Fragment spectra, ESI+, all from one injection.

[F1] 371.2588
157.1016 11 C12H13+
171.1193 9
193.1250 8
197.1331 10 C15H17+
199.1467 9
211.1471 13
225.1647 8 C17H21+
237.1643 9 C18H21+
281.1908 11 C20H25O+ (loss of C4H10O2)
335.2360 38 C24H31O+ (loss of 2 H2O)
336.2329 9
353.2484 79 C24H33O2+ (loss of H2O)
354.2536 23
371.2592 100 precursor
Likely formula C24H38O5 ([M+H-2H2O]+, ion C24H35O3+). Likely class: Steroids and steroid derivatives. Eluted at 4.2 min.
Structure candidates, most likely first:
  7-Ketodeoxycholic acid, CC(CCC(=O)O)C1CCC2C3C(=O)CC4CC(O)CCC4(C)C3CC(O)C12C as [M+H-2H2O]+ (0.16)
  3-Oxo-5beta-chola-7,9(11)-dien-24-oic Acid, CC(CCC(=O)O)C1CCC2C3=CCC4CC(=O)CCC4(C)C3=CCC21C as [M+H]+ (0.03)
  something else (0.81)

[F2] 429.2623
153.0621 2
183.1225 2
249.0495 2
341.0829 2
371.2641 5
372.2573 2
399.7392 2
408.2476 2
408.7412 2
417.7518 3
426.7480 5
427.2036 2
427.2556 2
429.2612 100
Tentative composition C24H38NaO5+. A better scan would help confirm this. Eluted at 4.3 min.

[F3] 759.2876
275.1606 7 C12H23N2O5+
279.1173 9 C22H15+
297.1235 52 C17H17N2O3+
298.1215 8
299.1515 7
473.1657 7
475.1723 7 C23H27N2O9+
583.2604 58
584.2654 15
625.2289 8
625.2717 7
679.3369 9
741.2559 8 C39H39N3O12+•
759.2896 100 precursor
Likely formula C39H42N4O12 ([M+H]+, ion C39H43N4O12+). Likely class: Tetrapyrroles and derivatives. A better scan would help confirm this. Eluted at 4.3 min.

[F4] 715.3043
251.1108 9
274.0394 6
297.1232 57 C17H17N2O3+
299.1332 9
346.8322 8
357.1553 7
464.1629 7 C28H22N3O4+
537.2521 12
582.4225 7
583.2548 100
584.2629 43
585.2669 11
619.0001 7
648.4777 6
Likely formula C38H42N4O10 ([M+H]+, ion C38H43N4O10+). A better scan would help confirm this. Eluted at 4.3 min.

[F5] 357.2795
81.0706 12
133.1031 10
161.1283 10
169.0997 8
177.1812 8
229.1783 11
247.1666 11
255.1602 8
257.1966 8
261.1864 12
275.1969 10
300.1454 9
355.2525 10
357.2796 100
Tentative composition C24H37O2+. Eluted at 4.4 min.

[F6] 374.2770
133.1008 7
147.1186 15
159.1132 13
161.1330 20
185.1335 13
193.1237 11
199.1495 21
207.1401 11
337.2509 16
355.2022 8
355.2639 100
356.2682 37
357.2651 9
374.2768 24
Fragments with one fitting formula: 161.1330 C12H17+. No confident formula. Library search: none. Eluted at 4.4 min.

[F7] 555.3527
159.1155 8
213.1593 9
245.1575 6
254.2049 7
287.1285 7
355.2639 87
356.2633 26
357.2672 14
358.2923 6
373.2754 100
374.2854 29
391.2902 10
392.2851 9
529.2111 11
Tentative composition C30H51O9+. A better scan would help confirm this. Much of the strong signal is not assigned to this ion. Eluted at 4.5 min.

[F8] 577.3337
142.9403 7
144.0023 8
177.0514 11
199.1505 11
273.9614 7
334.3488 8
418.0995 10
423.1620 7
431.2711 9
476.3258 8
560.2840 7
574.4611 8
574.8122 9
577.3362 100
Tentative composition C30H50NaO9+. This ion alone may not settle the call. Eluted at 4.5 min.

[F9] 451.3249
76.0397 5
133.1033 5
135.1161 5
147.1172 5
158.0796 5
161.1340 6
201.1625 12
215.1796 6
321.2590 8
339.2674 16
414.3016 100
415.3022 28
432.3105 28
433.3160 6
[M+H]+ of C26H43NO5: Glycoursodeoxycholic acid, CC(CCC(=O)NCC(=O)O)C1CCC2C3C(O)CC4CC(O)CCC4(C)C3CCC12C, or an isomer much like it. Likely class: Steroids and steroid derivatives. What was isolated is the M+1 isotope of that ion. Eluted at 4.7 min.

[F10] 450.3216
175.1193 7
188.1962 8
205.1582 10 C14H21O+
282.2764 7
339.2695 30 C24H35O+
340.2888 9
381.3123 10
383.9579 7
399.3490 10
414.2984 100 C26H40NO3+ (loss of 2 H2O)
415.1964 8
415.3054 25
432.3146 38 C26H42NO4+ (loss of H2O)
433.3160 10
Tentatively glycodeoxycholic acid, CC(CCC(=O)NCC(=O)O)C1CCC2C3CCC4CC(O)CCC4(C)C3CC(O)C12C or a related isomer (C26H43NO5, [M+H]+). Likely class: Steroids and steroid derivatives. Eluted at 4.7 min.
Structure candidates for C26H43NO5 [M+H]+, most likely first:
  glycodeoxycholic acid, CC(CCC(=O)NCC(=O)O)C1CCC2C3CCC4CC(O)CCC4(C)C3CC(O)C12C (0.38)
  Glycohyodeoxycholic acid, CC(CCC(=O)NCC(=O)O)C1CCC2C3CC(O)C4CC(O)CCC4(C)C3CCC12C (0.09)
  something else (0.53)

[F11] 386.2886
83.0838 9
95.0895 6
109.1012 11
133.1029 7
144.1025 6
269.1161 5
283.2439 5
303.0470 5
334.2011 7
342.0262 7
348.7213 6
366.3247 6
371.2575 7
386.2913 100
Tentative composition C21H40NO5+. A better scan would help confirm this. Eluted at 4.8 min.

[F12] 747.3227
298.0927 11 C13H16NO7+
299.1400 100 C17H19N2O3+
300.1353 12 C16H18N3O3+
308.3462 13
359.1496 12
363.1654 11
385.2655 11
461.1837 50
521.4057 12
524.7624 10
570.2562 10
579.1599 10 C29H27N2O11+
585.2778 10
601.8264 12
Tentative composition C39H47N4O11+. A better scan would help confirm this. Eluted at 4.8 min.
Structure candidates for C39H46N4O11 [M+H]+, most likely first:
  C=CC1=C(C)C(=Cc2[nH]c(Cc3[nH]c(C=C4NC(=O)C(C)=C4C=C)c(C)c3CCC(=O)OCC3OC(O)C(O)C(O)C3O)c(CCC(=O)O)c2C)NC1=O (0.25)
  C=CC1=C(C)C(=Cc2[nH]c(Cc3[nH]c(C=C4NC(=O)C(C)=C4C=C)c(C)c3CCC(=O)O)c(CCC(=O)OC3OC(CO)C(O)C(O)C3O)c2C)NC1=O (0.13)
  something else (0.62)

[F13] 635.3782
193.0806 6
303.2809 6
328.6737 6
405.6595 6
429.2345 6
459.3451 71 C27H48NaO4+
460.3450 24
531.4302 6
533.0110 5
558.0634 6
563.0301 7
617.3583 5
633.3858 8
635.3783 100 precursor
Tentative composition C33H56NaO10+. A better scan would help confirm this. Eluted at 4.8 min.

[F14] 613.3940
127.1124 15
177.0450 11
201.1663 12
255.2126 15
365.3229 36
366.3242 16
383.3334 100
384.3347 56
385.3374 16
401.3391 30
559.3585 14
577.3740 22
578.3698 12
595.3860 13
Tentative composition C33H57O10+. A better scan would help confirm this. Eluted at 4.8 min.

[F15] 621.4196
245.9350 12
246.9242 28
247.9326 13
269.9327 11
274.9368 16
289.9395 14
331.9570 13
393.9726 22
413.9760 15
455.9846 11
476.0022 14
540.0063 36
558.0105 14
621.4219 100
The ion is C30H62NaO11+. This ion alone may not settle the call. Much of the strong signal is not assigned to this ion. Eluted at 4.8 min.

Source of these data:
Organism or sample type: Homo sapiens
Mass spectrometer: impact
This injection: time: day 6; extract: ethanol-water (9:1); method: C18 reverse phase, ESI positive, Maxis Impact HD; clinical group: healthy; material: feces
Title: Malawi Legume Study
